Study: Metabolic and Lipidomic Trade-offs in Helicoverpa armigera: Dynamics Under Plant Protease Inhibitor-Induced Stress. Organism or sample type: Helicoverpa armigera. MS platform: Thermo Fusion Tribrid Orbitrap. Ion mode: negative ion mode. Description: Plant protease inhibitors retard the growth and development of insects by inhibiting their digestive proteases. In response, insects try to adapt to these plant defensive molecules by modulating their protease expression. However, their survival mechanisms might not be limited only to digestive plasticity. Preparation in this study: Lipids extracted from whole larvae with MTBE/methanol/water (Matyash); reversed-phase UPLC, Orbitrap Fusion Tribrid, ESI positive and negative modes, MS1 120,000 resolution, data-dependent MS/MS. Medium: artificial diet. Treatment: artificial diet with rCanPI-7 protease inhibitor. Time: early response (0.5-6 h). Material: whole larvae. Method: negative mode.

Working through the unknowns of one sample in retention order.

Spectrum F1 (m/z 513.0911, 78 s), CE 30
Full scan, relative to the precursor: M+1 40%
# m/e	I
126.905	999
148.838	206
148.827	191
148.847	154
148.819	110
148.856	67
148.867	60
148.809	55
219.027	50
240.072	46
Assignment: Likely inorganic or metal-containing ion. Confidence 0.65.

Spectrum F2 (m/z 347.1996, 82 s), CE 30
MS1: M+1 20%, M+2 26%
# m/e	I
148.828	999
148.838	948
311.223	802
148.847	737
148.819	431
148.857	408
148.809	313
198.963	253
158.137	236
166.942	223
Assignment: Best ion formula, uncertain: C18H32ClO4-. A better scan would help confirm this. Some main peaks are unassigned, so the spectrum may be mixed.

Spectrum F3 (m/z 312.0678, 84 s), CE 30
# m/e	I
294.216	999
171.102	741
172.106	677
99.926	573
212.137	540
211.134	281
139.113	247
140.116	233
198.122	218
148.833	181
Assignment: Formula: undetermined. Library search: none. The spectrum may be mixed.
